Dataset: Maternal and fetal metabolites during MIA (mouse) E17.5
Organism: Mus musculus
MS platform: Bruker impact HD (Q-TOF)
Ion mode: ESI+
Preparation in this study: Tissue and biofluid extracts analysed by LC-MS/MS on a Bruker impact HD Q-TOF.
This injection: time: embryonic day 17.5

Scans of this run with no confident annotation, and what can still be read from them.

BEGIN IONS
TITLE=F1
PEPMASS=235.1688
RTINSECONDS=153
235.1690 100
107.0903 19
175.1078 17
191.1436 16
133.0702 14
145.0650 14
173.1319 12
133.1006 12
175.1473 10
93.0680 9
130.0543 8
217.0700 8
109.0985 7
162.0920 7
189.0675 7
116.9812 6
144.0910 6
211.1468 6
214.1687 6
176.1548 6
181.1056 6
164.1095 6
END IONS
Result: Ion formula probably C15H23O2+.

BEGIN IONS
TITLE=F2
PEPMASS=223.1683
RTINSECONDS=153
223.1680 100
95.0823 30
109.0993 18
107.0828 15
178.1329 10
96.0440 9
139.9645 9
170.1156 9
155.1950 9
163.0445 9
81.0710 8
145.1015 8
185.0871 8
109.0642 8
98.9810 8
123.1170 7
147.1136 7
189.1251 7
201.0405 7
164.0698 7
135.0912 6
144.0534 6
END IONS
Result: Composition C14H23O2+; not identified further. This scan alone may not settle the call.

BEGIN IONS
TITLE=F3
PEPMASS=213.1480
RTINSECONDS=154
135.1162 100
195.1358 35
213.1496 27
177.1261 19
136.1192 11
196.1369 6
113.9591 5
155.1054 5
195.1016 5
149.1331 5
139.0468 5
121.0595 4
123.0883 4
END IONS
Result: Ion C12H21O3+, likely [M+H]+ of C12H20O3; structure open. This scan alone may not settle the call.
Chance of each structure for C12H20O3 [M+H]+: cucurbic acid, CCC=CCC1C(O)CCC1CC(=O)O: 0.44 | CCC=CCC1CCC(O)C1CC(=O)O: 0.04 | CCCCCC12OC(=O)CC1CCC2O: 0.03 | none of these: 0.49
Peaks: 135.1162 = C10H15+ (C2H6O3 lost) | 155.1054 = C9H15O2+ (C3H6O lost) | 177.1261 = C12H17O+ (2 H2O lost) | 213.1496 = precursor

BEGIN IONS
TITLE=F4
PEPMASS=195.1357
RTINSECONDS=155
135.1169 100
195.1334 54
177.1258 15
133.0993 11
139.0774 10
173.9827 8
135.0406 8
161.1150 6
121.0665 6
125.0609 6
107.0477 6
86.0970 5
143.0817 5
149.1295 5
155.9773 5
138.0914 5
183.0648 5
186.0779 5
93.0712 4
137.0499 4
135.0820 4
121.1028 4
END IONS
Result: Ion formula probably C10H20NaO2+.
Chance of each structure for C10H20O2 [M+Na]+: Isobutyl hexanoate, CCCCCC(=O)OCC(C)C: 0.25 | 2-Ethylhexyl acetate, CCCCC(CC)COC(C)=O: 0.08 | Isoamyl valerate, CCCCC(=O)OCCC(C)C: 0.05 | Hexyl butyrate, CCCCCCOC(=O)CCC: 0.04 | CCCCCC(CC)OC(C)=O: 0.04 | none of these: 0.54
Peaks: 135.1169 = C10H15+ (H5NaO2 lost) | 195.1334 = precursor

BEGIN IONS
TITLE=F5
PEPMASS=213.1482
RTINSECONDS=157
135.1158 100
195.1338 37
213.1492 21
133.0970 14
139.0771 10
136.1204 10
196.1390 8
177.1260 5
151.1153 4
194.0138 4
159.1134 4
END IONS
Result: Ion C12H21O3+, likely [M+H]+ of C12H20O3; structure open. This scan alone may not settle the call.
Chance of each structure for C12H20O3 [M+H]+: cucurbic acid, CCC=CCC1C(O)CCC1CC(=O)O: 0.44 | CCC=CCC1CCC(O)C1CC(=O)O: 0.04 | CCCCCC12OC(=O)CC1CCC2O: 0.03 | none of these: 0.49
Peaks: 135.1158 = C10H15+ (C2H6O3 lost) | 177.1260 = C12H17O+ (2 H2O lost) | 213.1492 = precursor

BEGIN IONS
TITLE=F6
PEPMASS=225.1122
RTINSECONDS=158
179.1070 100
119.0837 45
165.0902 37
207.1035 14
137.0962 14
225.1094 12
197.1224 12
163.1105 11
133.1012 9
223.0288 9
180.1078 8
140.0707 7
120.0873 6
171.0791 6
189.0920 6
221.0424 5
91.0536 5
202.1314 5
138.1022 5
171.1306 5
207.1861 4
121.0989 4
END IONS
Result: Composition C12H17O4+; not identified further. This ion alone may not settle the call.

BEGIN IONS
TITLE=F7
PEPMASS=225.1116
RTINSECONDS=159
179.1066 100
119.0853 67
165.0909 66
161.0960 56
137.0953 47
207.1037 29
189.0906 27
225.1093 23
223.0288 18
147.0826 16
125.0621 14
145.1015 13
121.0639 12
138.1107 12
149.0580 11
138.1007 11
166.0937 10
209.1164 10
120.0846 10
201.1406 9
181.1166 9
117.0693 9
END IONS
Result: Ion C12H17O4+, likely [M+H]+ of C12H16O4; structure open.
Peaks: 117.0693 = C9H9+ (C3H8O4 lost) | 119.0853 = C9H11+ (C3H6O4 lost) | 121.0639 = C8H9O+ (C4H8O3 lost) | 137.0953 = C9H13O+ (C3H4O3 lost) | 145.1015 = C11H13+ (CH4O4 lost) | 161.0960 = C11H13O+ (CH2O2 + H2O lost) | 165.0909 = C10H13O2+ (C2H4O2 lost) | 179.1066 = C11H15O2+ (CH2O2 lost) | 189.0906 = C12H13O2+ (2 H2O lost) | 225.1093 = precursor

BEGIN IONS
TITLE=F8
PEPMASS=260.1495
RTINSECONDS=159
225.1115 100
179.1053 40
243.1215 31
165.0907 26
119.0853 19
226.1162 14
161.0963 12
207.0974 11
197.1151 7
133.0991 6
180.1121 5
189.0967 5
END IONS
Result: Composition C12H22NO5+; not identified further. This scan alone may not settle the call.
Peaks: 119.0853 = C9H11+ (C3H11NO5 lost) | 161.0963 = C11H13O+ (CH9NO4 lost) | 165.0907 = C10H13O2+ (C2H9NO3 lost) | 179.1053 = C11H15O2+ (CH7NO3 lost) | 225.1115 = C12H17O4+ (H2O + NH3 lost) | 243.1215 = C12H19O5+ (NH3 lost)

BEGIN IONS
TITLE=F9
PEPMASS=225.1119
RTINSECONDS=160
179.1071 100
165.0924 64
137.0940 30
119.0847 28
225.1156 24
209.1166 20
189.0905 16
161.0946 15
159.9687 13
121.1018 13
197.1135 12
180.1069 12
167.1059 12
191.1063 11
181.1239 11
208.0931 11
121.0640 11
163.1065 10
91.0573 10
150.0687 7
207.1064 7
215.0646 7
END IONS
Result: Composition C12H17O4+; not identified further. This ion alone may not settle the call.

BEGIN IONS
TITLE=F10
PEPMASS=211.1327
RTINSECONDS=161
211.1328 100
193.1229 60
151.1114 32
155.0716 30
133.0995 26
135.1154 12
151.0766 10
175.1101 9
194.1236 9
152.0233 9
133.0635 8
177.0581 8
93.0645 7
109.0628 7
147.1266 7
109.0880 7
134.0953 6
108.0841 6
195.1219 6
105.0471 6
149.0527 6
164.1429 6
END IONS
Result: Composition C12H19O3+; not identified further.

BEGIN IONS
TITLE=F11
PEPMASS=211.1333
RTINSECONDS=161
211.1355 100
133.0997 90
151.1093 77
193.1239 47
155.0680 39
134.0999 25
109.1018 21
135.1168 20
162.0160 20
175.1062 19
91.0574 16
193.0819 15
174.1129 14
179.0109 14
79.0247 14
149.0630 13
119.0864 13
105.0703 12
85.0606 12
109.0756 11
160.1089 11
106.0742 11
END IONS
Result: Small ions: 135.1168 C10H15+, 105.0703 C8H9+.

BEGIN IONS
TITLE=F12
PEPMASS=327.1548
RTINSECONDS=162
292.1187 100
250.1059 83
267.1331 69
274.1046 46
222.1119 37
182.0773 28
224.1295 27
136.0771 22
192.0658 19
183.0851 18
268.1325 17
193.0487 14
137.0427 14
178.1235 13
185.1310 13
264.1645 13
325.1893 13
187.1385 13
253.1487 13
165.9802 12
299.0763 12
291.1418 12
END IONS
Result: Composition C15H23N2O6+; not identified further. This scan alone may not settle the call.

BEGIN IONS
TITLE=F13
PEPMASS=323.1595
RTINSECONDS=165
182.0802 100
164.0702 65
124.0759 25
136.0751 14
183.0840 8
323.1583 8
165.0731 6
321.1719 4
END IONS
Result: Ion formula probably C16H23N2O5+.
Peaks: 124.0759 = C7H10NO+ (C9H13NO4 lost) | 136.0751 = C8H10NO+ (C8H13NO4 lost) | 164.0702 = C9H10NO2+ (C7H13NO3 lost) | 182.0802 = C9H12NO3+ (C7H11NO2 lost) | 323.1583 = precursor

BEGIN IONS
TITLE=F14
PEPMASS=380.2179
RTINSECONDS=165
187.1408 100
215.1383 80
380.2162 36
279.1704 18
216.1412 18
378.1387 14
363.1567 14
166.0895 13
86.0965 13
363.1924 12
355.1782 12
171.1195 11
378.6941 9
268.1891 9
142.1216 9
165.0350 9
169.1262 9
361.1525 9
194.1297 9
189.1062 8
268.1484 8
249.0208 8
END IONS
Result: Ion C19H30N3O5+, likely [M+H]+ of C19H29N3O5; structure open.

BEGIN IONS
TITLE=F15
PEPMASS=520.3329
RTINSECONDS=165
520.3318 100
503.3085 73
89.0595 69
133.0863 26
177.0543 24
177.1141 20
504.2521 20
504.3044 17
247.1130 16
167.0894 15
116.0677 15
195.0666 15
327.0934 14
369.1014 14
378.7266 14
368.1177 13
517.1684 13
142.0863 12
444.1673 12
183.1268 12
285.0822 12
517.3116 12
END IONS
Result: Ion formula probably C22H50NO12+.

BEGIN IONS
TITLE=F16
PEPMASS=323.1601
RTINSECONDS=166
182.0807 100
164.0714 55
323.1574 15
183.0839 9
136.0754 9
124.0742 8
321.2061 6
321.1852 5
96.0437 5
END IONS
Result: Ion formula probably C16H23N2O5+. This spectrum alone may not be enough to confirm it.
Peaks: 96.0437 = C5H6NO+ | 136.0754 = C8H10NO+ (C8H13NO4 lost) | 182.0807 = C9H12NO3+ (C7H11NO2 lost) | 323.1574 = precursor

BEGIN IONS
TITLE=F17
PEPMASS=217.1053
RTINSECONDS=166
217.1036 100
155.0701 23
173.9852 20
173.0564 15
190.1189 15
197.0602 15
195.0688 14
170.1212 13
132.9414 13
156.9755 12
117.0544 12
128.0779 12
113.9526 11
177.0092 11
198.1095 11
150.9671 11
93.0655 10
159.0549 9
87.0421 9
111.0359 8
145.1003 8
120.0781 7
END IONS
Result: Small ions: 155.0701 C8H11O3+, 145.1003 C11H13+, 117.0544 C5H9O3+.

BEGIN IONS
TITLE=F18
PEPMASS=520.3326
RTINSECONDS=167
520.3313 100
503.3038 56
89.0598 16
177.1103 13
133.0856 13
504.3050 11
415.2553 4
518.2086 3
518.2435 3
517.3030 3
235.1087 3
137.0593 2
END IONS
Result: [M+NH4]+ of C22H46O12, probably undecaethylene glycol, OCCOCCOCCOCCOCCOCCOCCOCCOCCOCCOCCO. This scan alone may not settle the call.
Chance of each structure for C22H46O12 [M+NH4]+: undecaethylene glycol, OCCOCCOCCOCCOCCOCCOCCOCCOCCOCCOCCO: 0.78 | none of these: 0.22
Peaks: 89.0598 = C4H9O2+ | 133.0856 = C6H13O3+ | 137.0593 = C8H9O2+ | 503.3038 = C22H47O12+ (NH3 lost) | 520.3313 = precursor

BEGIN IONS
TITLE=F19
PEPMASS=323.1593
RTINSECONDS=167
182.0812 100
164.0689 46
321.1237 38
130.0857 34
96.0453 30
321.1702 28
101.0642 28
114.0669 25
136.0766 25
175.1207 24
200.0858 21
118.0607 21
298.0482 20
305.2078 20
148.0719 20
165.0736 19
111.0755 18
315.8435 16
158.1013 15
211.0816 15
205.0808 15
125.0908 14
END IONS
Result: Ion formula probably C16H23N2O5+.

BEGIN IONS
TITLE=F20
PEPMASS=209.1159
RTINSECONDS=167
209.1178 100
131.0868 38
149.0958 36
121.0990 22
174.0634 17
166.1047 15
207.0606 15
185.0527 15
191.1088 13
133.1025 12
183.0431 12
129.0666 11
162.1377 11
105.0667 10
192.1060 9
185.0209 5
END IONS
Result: Ion formula probably C12H17O3+. This scan alone may not settle the call.

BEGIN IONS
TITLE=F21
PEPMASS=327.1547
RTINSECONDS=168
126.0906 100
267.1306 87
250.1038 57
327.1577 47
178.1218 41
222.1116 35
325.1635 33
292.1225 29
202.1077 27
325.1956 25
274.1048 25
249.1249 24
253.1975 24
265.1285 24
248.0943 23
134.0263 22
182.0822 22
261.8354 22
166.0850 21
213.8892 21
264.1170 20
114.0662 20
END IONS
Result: Composition C15H23N2O6+; not identified further. This scan alone may not settle the call.

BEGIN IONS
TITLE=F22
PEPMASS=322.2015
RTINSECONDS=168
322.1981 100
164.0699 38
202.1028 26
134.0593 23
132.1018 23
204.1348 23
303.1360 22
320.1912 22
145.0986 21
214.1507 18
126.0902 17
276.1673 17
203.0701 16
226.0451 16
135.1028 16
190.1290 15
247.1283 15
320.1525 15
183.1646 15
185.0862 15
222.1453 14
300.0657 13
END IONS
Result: Ion formula probably C18H28NO4+.
